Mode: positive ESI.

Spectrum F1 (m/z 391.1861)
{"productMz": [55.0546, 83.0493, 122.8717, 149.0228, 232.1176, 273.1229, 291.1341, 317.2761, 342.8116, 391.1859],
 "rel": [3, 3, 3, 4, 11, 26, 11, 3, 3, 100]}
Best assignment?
Ion formula probably C20H27N2O6+. Retention 2.7 min.
Fragment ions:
  m/z 55.0546 C4H7+
  m/z 83.0493 C5H7O+
  m/z 149.0228 C8H5O3+
  m/z 232.1176 C10H18NO5+
  m/z 273.1229 C15H17N2O3+
  m/z 291.1341 C15H19N2O4+
  m/z 391.1859 precursor

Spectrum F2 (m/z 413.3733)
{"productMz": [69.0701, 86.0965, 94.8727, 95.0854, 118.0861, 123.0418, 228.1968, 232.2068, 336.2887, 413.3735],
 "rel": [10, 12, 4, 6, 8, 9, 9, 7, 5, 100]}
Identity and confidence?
Ion formula probably C24H49N2O3+. Retention 4.7 min.
Fragment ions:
  m/z 69.0701 C5H9+
  m/z 86.0965 C5H12N+
  m/z 95.0854 C7H11+
  m/z 118.0861 C5H12NO2+
  m/z 336.2887 C21H38NO2+ loss of C3H11NO
  m/z 413.3735 precursor

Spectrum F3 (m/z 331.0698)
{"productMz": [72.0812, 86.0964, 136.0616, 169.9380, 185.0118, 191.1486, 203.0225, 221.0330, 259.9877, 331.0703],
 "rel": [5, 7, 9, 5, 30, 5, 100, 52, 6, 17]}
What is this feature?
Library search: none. Formula: undetermined. Neutral losses: C6H10O4 to 185.0118. By mass alone: 136.0616 C5H6N5+, 86.0964 C5H12N+, 72.0812 C4H10N+. Retention 0.7 min.

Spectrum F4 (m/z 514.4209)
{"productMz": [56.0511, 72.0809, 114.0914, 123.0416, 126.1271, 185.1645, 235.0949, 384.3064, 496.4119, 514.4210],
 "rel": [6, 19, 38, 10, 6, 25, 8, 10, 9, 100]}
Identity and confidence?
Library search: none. Tentative formulas, best first: C28H56N3O5+, score 0.31. Neutral losses: H2O to 496.4119. By mass alone: 114.0914 C6H12NO+, 72.0809 C4H10N+. Retention 4.6 min.

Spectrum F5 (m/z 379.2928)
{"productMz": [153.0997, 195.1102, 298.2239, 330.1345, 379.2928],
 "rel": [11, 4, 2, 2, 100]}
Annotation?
Ion C20H40N2NaO3+, likely [M+Na]+ of C20H40N2O3; structure open. Retention 5.7 min.
Fragment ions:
  m/z 153.0997 C6H14N2NaO+
  m/z 195.1102 C8H16N2NaO2+
  m/z 379.2928 precursor
Structure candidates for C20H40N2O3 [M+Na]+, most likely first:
  CCCCCCCCCCCC(O)CC(=O)NCCCCNC(C)=O (in silico) (17%)
  N6-myristoyl lysine, CCCCCCCCCCCCCC(=O)NCCCCC(N)C(=O)O (6%)
  something else (77%)

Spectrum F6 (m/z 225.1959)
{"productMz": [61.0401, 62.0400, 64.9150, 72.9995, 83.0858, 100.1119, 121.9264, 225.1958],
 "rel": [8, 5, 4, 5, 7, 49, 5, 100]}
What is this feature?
[M+H]+ of C13H24N2O, probably Dicyclohexylurea, O=C(NC1CCCCC1)NC1CCCCC1. Likely class: Organic carbonic acids and derivatives. Retention 4.8 min.
Fragment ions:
  m/z 83.0858 C6H11+ from *C1CCCCC1
  m/z 100.1119 C6H14N+ from *NC1CCCCC1
  m/z 225.1958 precursor
Structure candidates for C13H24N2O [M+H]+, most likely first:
  Dicyclohexylurea, O=C(NC1CCCCC1)NC1CCCCC1 (84%)
  something else (16%)

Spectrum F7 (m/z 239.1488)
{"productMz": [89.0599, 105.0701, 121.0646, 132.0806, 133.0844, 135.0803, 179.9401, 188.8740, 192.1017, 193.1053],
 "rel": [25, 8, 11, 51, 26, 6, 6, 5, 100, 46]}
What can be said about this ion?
Ion formula probably C10H23O6+. Much of the strong signal is not assigned to this ion. Retention 0.8 min.

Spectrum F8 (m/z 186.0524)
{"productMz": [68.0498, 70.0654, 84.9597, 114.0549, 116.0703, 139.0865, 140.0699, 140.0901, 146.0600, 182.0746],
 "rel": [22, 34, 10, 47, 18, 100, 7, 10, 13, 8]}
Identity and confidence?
The ion is C9H9NNaO2+. This ion alone may not settle the call. Retention 2.0 min.

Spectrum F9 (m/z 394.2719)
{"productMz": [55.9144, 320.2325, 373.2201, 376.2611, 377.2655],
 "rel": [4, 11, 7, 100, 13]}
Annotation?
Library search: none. Tentative formulas, best first: C19H41NO5P+, score 0.59. The first would be C19H40NO5P as [M+H]+. Neutral losses: H2O to 376.2611. Retention 5.7 min.

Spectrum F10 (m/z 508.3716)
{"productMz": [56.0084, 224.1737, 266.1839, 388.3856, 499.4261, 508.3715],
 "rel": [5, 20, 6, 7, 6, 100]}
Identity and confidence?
Ion formula probably C26H51N3NaO5+. Retention 4.1 min.
Fragment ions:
  m/z 224.1737 C10H23N3NaO+
  m/z 266.1839 C12H25N3NaO2+
  m/z 508.3715 precursor
Structure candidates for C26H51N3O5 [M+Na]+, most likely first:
  CCC(C)C(C(CC(=O)OC(C)(C)C)OC)N(C)C(=O)C(NC(=O)C(C(C)C)N(C)C)C(C)C (29%)
  something else (71%)

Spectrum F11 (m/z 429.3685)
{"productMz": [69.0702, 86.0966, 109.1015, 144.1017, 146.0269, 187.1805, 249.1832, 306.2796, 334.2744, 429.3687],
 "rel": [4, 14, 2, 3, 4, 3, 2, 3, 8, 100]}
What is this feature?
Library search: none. Tentative formulas, best first: C24H49N2O4+, score 0.50. The first would be C24H48N2O4 as [M+H]+. If C24H49N2O4+: peaks explained: 334.2744 C21H36NO2+, 187.1805 C10H23N2O+, 144.1017 C7H14NO2+, 109.1015 C8H13+, 86.0966 C5H12N+, 69.0702 C5H9+. Retention 4.2 min.

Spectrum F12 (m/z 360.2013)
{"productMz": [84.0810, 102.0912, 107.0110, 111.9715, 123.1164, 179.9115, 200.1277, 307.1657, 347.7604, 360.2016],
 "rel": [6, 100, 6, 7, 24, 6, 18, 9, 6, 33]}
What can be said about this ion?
Ion C17H30NO7+, likely [M+H]+ of C17H29NO7; structure open. Retention 1.1 min.
Fragment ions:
  m/z 84.0810 C5H10N+
  m/z 102.0912 C5H12NO+
  m/z 123.1164 C9H15+
  m/z 200.1277 C10H18NO3+
  m/z 360.2016 precursor
Structure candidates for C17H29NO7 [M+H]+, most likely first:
  CC1(C)CC(OC(=O)CC(CC(=O)O)C(=O)O)CC(C)(C)N1CCO (in silico) (13%)
  something else (87%)

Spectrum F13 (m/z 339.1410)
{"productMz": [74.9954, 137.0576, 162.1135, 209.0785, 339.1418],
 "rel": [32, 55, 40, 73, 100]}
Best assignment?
Ion formula probably C15H24NaO7+. Retention 5.8 min.
Fragment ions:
  m/z 137.0576 C6H10NaO2+
  m/z 209.0785 C9H14NaO4+
  m/z 339.1418 precursor

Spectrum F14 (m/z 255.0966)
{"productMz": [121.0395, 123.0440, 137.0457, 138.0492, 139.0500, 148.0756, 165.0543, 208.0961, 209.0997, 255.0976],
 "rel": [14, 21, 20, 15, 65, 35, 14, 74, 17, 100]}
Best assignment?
Ion formula probably C11H15N2O5+. Retention 0.4 min.
Fragment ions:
  m/z 121.0395 C6H5N2O+
  m/z 123.0440 C7H7O2+
  m/z 139.0500 C6H7N2O2+
  m/z 148.0756 C9H10NO+
  m/z 165.0543 C9H9O3+ loss of C2H6N2O2
  m/z 255.0976 precursor

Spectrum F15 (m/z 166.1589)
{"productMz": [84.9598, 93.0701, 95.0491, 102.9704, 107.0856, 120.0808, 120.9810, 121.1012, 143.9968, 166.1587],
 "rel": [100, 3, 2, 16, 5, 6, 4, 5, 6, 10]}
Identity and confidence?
The ion is C11H20N+. May be an in-source fragment. Much of the strong signal is not assigned to this ion. Retention 4.0 min.

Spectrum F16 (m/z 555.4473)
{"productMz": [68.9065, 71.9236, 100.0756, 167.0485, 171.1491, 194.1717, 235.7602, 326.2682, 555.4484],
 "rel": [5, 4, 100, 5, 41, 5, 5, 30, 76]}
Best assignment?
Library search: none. Tentative formulas, best first: C30H59N4O5+, score 0.11. By mass alone: 171.1491 C9H19N2O+, 100.0756 C5H10NO+. Retention 4.5 min.

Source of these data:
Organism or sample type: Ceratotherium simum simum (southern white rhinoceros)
Mass spectrometer: Q Exactive
Preparation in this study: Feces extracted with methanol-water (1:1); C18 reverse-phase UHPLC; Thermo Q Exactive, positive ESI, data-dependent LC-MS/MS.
Latitude and longitude as deposited: 32.88 N, 117.23 W
Health: healthy
Method: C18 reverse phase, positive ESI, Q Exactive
Material: feces
Sex: female
Setting: zoo
Extract: methanol-water (1:1)
Title: SD Zoo - Rhino fecal samples 2019
